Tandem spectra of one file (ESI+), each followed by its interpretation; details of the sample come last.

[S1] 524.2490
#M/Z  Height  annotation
57.034  6  C3H5O+
67.055  6  C5H7+
69.034  7  C4H5O+
70.066  7
71.050  17  C4H7O+
81.034  6  C5H5O+
81.071  17  C6H9+
85.029  15  C4H5O2+
95.086  11  C7H11+
109.030  7
119.085  8  C9H11+
127.039  5  C6H7O3+
129.070  8  C10H9+
129.104  6
131.086  8  C10H11+
137.060  17  C8H9O2+
153.018  22  C7H5O4+
159.081  8  C11H11O+
174.068  12  C11H10O2+•
175.075  7  C11H11O2+
188.037  9
189.091  18  C12H13O2+
191.145  6
201.091  9  C13H13O2+
203.106  6
219.102  100  C13H15O3+
296.170  6  C12H26NO7+
524.252  8  precursor
Result: C26H38NO10+; most likely C26H34O10 as [M+NH4]+. No structure assigned. Collision energy 27.5.
Structure candidates for C26H34O10 [M+NH4]+, most likely first: Aviculin, COc1cc(C2c3cc(O)c(OC)cc3CC(CO)C2COC2OC(C)C(O)C(O)C2O)ccc1O, p=0.20; COc1cc(C2OCC(Cc3ccc(O)c(C)c3)C2COC2OC(CO)C(O)C(O)C2O)ccc1O, p=0.13; COc1cc(CC2COC(c3ccc(O)c(OC)c3)C2COC2OC(C)C(O)C(O)C2O)ccc1O, p=0.07; not listed, p=0.60

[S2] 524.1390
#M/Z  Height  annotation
69.034  7  C4H5O+
70.911  4
81.034  7  C5H5O+
81.071  5  C6H9+
85.029  11  C4H5O2+
97.029  6  C5H5O2+
98.097  4  C6H12N+
100.112  7  C6H14N+
109.029  4  C6H5O2+
111.044  5  C6H7O2+
127.039  5  C6H7O3+
137.023  100  C7H5O3+
153.018  13  C7H5O4+
182.154  5  C11H20NO+
191.034  5  C10H7O4+
209.045  6  C10H9O5+
271.061  5  C15H11O5+
273.038  7
299.053  8
301.034  7  C15H9O7+
303.050  30  C15H11O7+
316.081  10
319.045  9  C15H11O8+
326.065  6  C17H12NO6+
327.050  49  C17H11O7+
344.077  69  C17H14NO7+
345.060  27
362.088  19  C17H16NO8+
Result: Best ion formula, uncertain: C23H26NO13+. Collision energy 27.5.

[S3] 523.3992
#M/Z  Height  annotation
55.055  21  C4H7+
57.071  54  C4H9+
67.055  37  C5H7+
69.071  15  C5H9+
71.086  37  C5H11+
79.055  20  C6H7+
81.034  46  C5H5O+
81.071  46  C6H9+
83.050  10  C5H7O+
83.086  30  C6H11+
85.029  27  C4H5O2+
85.102  18  C6H13+
91.055  28  C7H7+
93.070  15  C7H9+
95.050  21  C6H7O+
95.086  38  C7H11+
97.102  10  C7H13+
105.070  22  C8H9+
109.102  17  C8H13+
111.081  11  C7H11O+
119.086  16  C9H11+
131.086  10  C10H11+
147.117  10  C11H15+
157.101  11  C12H13+
175.112  12  C12H15O+
193.122  59  C12H17O2+
211.133  55  C12H19O3+
523.399  100  precursor
Result: Best ion formula, uncertain: C31H55O6+. Collision energy 27.5.

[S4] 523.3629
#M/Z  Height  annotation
55.055  85  C4H7+
57.034  15  C3H5O+
67.055  97  C5H7+
69.071  20  C5H9+
79.055  63  C6H7+
81.034  18  C5H5O+
81.071  100  C6H9+
83.086  56  C6H11+
91.055  25  C7H7+
93.070  79  C7H9+
95.086  58  C7H11+
97.102  88  C7H13+
105.070  23  C8H9+
107.086  54  C8H11+
109.101  33  C8H13+
119.086  18  C9H11+
121.101  29  C9H13+
123.117  14  C9H15+
125.096  71  C8H13O+
131.086  19  C10H11+
135.117  22  C10H15+
189.112  66  C9H17O4+
227.128  63  C12H19O4+
245.138  79  C12H21O5+
261.221  70  C18H29O+
317.246  20
335.258  45  C21H35O3+
505.350  20
Result: Best ion formula, uncertain: C30H51O7+. Collision energy 27.5.

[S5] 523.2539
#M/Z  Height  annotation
53.039  9  C4H5+
55.019  12  C3H3O+
67.055  9  C5H7+
69.034  16  C4H5O+
69.891  11
79.055  36  C6H7+
81.034  15  C5H5O+
81.071  15  C6H9+
85.029  20  C4H5O2+
91.055  37  C7H7+
93.070  69  C7H9+
95.050  21  C6H7O+
95.086  11  C7H11+
105.070  9  C8H9+
107.086  12  C8H11+
109.029  9  C6H5O2+
109.065  14  C7H9O+
111.081  16  C7H11O+
119.086  8  C9H11+
121.065  36  C8H9O+
127.039  19  C6H7O3+
135.117  19  C10H15+
137.096  10  C9H13O+
139.075  100  C8H11O2+
177.127  17  C12H17O+
181.086  8  C10H13O3+
195.138  14  C12H19O2+
223.133  16  C13H19O3+
Result: Best ion formula, uncertain: C27H39O10+. Collision energy 27.5.

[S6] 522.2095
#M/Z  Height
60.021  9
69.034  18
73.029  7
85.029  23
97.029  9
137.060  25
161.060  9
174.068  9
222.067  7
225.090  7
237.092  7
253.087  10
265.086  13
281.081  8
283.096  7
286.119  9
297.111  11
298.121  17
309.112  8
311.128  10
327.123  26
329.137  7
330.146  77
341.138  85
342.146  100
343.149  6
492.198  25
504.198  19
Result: Mass differences fit C6H12O6 to 342.146. Fragments with one fitting formula: 97.029 C5H5O2+, 85.029 C4H5O2+. No confident formula. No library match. Collision energy 27.5.

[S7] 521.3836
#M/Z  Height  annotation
55.055  41  C4H7+
57.071  54  C4H9+
67.055  43  C5H7+
69.071  33  C5H9+
71.086  32  C5H11+
79.055  37  C6H7+
81.034  20  C5H5O+
81.071  59  C6H9+
83.050  13  C5H7O+
83.086  41  C6H11+
85.102  16  C6H13+
91.055  29  C7H7+
93.070  42  C7H9+
95.050  19  C6H7O+
95.086  52  C7H11+
97.102  16  C7H13+
105.070  18  C8H9+
107.086  23  C8H11+
109.102  17  C8H13+
119.086  18  C9H11+
121.102  18  C9H13+
135.117  36  C10H15+
145.101  23  C11H13+
163.112  58  C11H15O+
193.122  14  C12H17O2+
211.133  13  C12H19O3+
227.128  78  C12H19O4+
521.384  100  precursor
Result: Best ion formula, uncertain: C31H53O6+. Collision energy 27.5.

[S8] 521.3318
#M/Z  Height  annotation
55.055  31  C4H7+
67.055  41  C5H7+
69.034  15  C4H5O+
69.071  90  C5H9+
71.050  18  C4H7O+
79.055  32  C6H7+
81.071  100  C6H9+
83.086  25  C6H11+
85.029  17  C4H5O2+
91.055  15  C7H7+
93.070  50  C7H9+
95.049  15  C6H7O+
95.086  43  C7H11+
105.070  35  C8H9+
107.086  43  C8H11+
109.101  41  C8H13+
111.117  17  C8H15+
119.086  29  C9H11+
121.101  49  C9H13+
123.117  25  C9H15+
135.117  22  C10H15+
137.059  25  C8H9O2+
145.101  20  C11H13+
149.132  16  C11H17+
151.112  14  C10H15O+
175.149  14  C13H19+
305.246  31
323.259  24  C20H35O3+
Result: C26H49O10+; most likely C26H48O10 as [M+H]+. No structure assigned. Collision energy 27.5.

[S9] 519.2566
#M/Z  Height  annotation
55.055  1  C4H7+
67.055  1  C5H7+
69.034  1  C4H5O+
69.071  1  C5H9+
79.055  2  C6H7+
81.034  1  C5H5O+
81.071  4  C6H9+
85.011  2
91.055  1  C7H7+
93.070  2  C7H9+
95.049  1  C6H7O+
95.086  1  C7H11+
105.070  2  C8H9+
107.086  1  C8H11+
109.065  1  C7H9O+
109.102  1  C8H13+
113.042  1
119.085  1  C9H11+
121.101  1  C9H13+
123.117  1  C9H15+
137.060  3  C8H9O2+
147.117  1  C11H15+
204.066  1
303.232  1  C20H31O2+
339.193  2  C20H28NaO3+
357.204  5  C20H30NaO4+
501.196  1
519.257  100  precursor
Result: C26H40NaO9+; most likely C26H40O9 as [M+Na]+. No structure assigned. Collision energy 27.5.
Structure candidates for C26H40O9 [M+Na]+, most likely first: C=C1CCC2C(C)(COC3OC(CO)C(O)C(O)C3O)C(O)CCC2(C)C1CCC1=CCOC1=O, p=0.23; not listed, p=0.77

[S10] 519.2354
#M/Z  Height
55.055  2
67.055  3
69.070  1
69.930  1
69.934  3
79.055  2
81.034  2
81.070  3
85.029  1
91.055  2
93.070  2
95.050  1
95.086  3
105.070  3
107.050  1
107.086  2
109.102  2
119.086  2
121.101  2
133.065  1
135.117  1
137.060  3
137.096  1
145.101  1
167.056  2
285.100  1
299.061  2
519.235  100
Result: Fragments with one fitting formula: 145.101 C11H13+, 137.096 C9H13O+, 137.060 C8H9O2+, 135.117 C10H15+, 121.101 C9H13+, 119.086 C9H11+, 109.102 C8H13+, 107.086 C8H11+, 107.050 C7H7O+, 105.070 C8H9+, 95.086 C7H11+, 95.050 C6H7O+, 93.070 C7H9+, 91.055 C7H7+, 85.029 C4H5O2+, 81.070 C6H9+, 81.034 C5H5O+. No confident formula. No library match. Collision energy 27.5.

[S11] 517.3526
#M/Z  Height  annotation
55.055  43  C4H7+
67.055  94  C5H7+
69.071  22  C5H9+
79.055  85  C6H7+
81.034  61  C5H5O+
81.071  94  C6H9+
83.086  32  C6H11+
85.029  26  C4H5O2+
91.055  100  C7H7+
93.070  96  C7H9+
95.050  45  C6H7O+
95.086  49  C7H11+
105.070  64  C8H9+
107.086  50  C8H11+
109.101  21  C8H13+
111.080  18  C7H11O+
117.070  15  C9H9+
119.086  50  C9H11+
121.101  43  C9H13+
131.085  43  C10H11+
133.101  34  C10H13+
145.101  22  C11H13+
147.117  23  C11H15+
157.101  17  C12H13+
175.112  20  C12H15O+
193.122  72  C12H17O2+
211.133  66  C12H19O3+
517.351  92  precursor
Result: Best ion formula, uncertain: C31H49O6+. Collision energy 27.5.

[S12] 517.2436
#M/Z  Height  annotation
55.055  6  C4H7+
67.055  6
69.034  6  C4H5O+
69.071  6  C5H9+
79.055  7  C6H7+
81.034  7  C5H5O+
81.071  9  C6H9+
85.029  5  C4H5O2+
91.055  15  C7H7+
93.070  8  C7H9+
95.050  5  C6H7O+
95.086  8  C7H11+
105.070  8  C8H9+
107.086  12  C8H11+
109.102  7  C8H13+
119.049  13  C8H7O+
119.086  4  C9H11+
121.101  7  C9H13+
127.039  5  C6H7O3+
133.101  26  C10H13+
137.060  8  C8H9O2+
137.096  16  C9H13O+
145.101  4  C11H13+
147.044  100  C9H7O2+
150.091  10
191.144  6  C13H19O+
309.095  5
517.249  5  precursor
Result: C28H37O9+; most likely C28H36O9 as [M+H]+. No structure assigned. Collision energy 27.5.

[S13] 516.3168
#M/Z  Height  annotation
55.019  36  C3H3O+
67.055  35  C5H7+
69.034  19  C4H5O+
79.055  43  C6H7+
81.071  92  C6H9+
85.029  19  C4H5O2+
91.055  60  C7H7+
93.070  79  C7H9+
95.086  33  C7H11+
105.070  41  C8H9+
107.086  29  C8H11+
109.029  25  C6H5O2+
109.065  28  C7H9O+
109.102  20  C8H13+
119.086  44  C9H11+
121.101  32  C9H13+
123.117  20  C9H15+
133.101  30  C10H13+
137.059  41  C8H9O2+
145.101  19  C11H13+
147.080  100  C10H11O+
147.117  24  C11H15+
151.112  21  C10H15O+
161.133  22  C12H17+
165.091  19  C10H13O2+
283.206  27  C20H27O+
301.216  44
319.227  67  C20H31O3+
Result: C26H46NO9+; most likely C26H42O9 as [M+NH4]+. No structure assigned. Collision energy 27.5.

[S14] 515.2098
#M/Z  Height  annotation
55.055  1  C4H7+
60.045  1
69.034  1  C4H5O+
81.034  1  C5H5O+
81.071  1  C6H9+
85.029  1  C4H5O2+
100.112  2
109.028  1  C6H5O2+
127.039  1  C6H7O3+
153.019  1  C7H5O4+
171.030  1  C7H7O5+
182.078  1
182.154  1
269.110  1
337.161  1  C16H26NaO6+
353.157  3  C16H26NaO7+
397.427  1
515.210  100  precursor
Result: Best ion formula, uncertain: C22H36NaO12+. Collision energy 27.5.

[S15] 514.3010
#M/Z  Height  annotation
69.034  14  C4H5O+
79.055  20  C6H7+
81.071  20  C6H9+
85.029  14  C4H5O2+
91.055  26  C7H7+
93.070  100  C7H9+
95.086  10  C7H11+
105.070  31  C8H9+
107.086  43  C8H11+
119.086  21  C9H11+
121.065  25  C8H9O+
121.101  75  C9H13+
131.085  15  C10H11+
133.101  23  C10H13+
135.080  12  C9H11O+
143.085  10  C11H11+
145.101  19  C11H13+
149.096  50  C10H13O+
157.101  20  C12H13+
159.117  19  C12H15+
161.132  9  C12H17+
171.117  10  C13H15+
253.195  11  C19H25+
271.205  11  C19H27O+
281.190  17  C20H25O+
299.200  52
317.211  65  C20H29O3+
479.264  21  C26H39O8+ (loss of H2O + NH3)
Result: C26H44NO9+; most likely C26H40O9 as [M+NH4]+. No structure assigned. Collision energy 27.5.

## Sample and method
Source given for the study: Triadica sebifera
MS platform: Q Exactive
Dataset: Reference metabolome of Triadica sebifera, several tissues, redundant spectra removed
